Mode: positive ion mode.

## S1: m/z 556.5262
95.0848 49 C7H11+
109.0983 46
219.2095 44 C16H27+
252.2670 112 C17H34N+
254.2451 212 C16H32NO+
254.2833 118 C17H36N+
264.2664 45 C18H34N+
266.2817 633 C18H36N+
267.2886 105
270.2764 163 C17H36NO+
284.2919 999 C18H38NO+
285.2944 214
300.2852 55
302.3062 139 C18H40NO2+
326.3024 82 C20H40NO2+
520.5057 294 C34H66NO2+ (2 H2O lost)
521.5102 125
538.5152 689 C34H68NO3+ (H2O lost)
539.5165 332
540.5223 56
554.5637 146
556.5323 59 precursor
ID: Likely the lipid Cer 34:0;O3 (C34H69NO4, [M+H]+). Elutes at 541 s.

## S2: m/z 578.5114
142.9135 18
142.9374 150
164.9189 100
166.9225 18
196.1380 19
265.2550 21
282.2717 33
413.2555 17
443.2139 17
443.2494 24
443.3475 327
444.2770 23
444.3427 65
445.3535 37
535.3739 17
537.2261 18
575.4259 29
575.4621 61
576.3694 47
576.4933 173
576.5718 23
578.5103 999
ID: Tentative composition C34H69NNaO4+. Another ion of the same compound would help confirm this. Elutes at 546 s.

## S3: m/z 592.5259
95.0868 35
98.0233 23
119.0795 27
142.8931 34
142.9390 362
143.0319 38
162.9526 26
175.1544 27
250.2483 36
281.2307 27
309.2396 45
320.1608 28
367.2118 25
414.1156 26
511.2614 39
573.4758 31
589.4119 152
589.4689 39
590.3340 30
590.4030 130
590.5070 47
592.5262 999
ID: Ion formula C35H71NNaO4+; adduct and structure open. Another ion of the same compound would help confirm this. Elutes at 548 s.

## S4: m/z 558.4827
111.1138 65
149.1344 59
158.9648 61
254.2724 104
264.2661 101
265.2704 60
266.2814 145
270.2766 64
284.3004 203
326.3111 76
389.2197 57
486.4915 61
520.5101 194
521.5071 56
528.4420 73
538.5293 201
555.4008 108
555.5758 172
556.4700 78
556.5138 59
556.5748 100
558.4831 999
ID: Tentative composition C36H64NO3+. A better scan would help confirm this. Elutes at 548 s.

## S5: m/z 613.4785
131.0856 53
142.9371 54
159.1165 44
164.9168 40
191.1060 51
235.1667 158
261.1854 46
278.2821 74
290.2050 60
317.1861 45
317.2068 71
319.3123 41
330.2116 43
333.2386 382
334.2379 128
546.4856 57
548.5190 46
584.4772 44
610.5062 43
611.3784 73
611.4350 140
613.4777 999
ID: Tentative composition C39H65O5+. Elutes at 551 s.

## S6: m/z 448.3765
102.0519 97
109.0996 78 C8H13+
121.0988 62
123.1180 75
126.0548 136 C6H8NO2+
135.0785 62 C9H11O+
136.1080 98
151.0737 70 C9H11O2+
163.0755 91 C10H11O2+
164.1111 106
165.0883 210
176.1457 75
177.1223 83
190.1607 60
192.1363 80 C12H18NO+
194.1480 127
204.1292 85
204.1449 96
206.1666 67
222.1472 999 C13H20NO2+
223.1519 105
429.3749 61
ID: Tentative composition C28H50NO3+. Elutes at 552 s.

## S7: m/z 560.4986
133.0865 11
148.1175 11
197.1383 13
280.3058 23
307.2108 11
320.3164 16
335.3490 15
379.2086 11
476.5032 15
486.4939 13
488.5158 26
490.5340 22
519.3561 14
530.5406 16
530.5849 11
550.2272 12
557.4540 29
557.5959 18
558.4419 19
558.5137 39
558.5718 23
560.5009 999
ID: Ion formula C34H67NNaO3+; adduct and structure open. Another ion of the same compound would help confirm this. Elutes at 561 s.

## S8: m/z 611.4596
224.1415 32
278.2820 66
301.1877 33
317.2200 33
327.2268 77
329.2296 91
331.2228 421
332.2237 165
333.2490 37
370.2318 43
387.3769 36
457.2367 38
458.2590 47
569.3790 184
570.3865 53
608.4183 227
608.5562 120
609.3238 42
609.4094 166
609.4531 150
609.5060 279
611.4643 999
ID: Tentative composition C37H64NaO5+. A better scan would help confirm this. Elutes at 564 s.

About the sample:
Source given for the study: animalia
Acquired on: maXis
Preparation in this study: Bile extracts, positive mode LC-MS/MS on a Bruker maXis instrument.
Method: positive mode LC-MS/MS, maXis
Material: bile
Project: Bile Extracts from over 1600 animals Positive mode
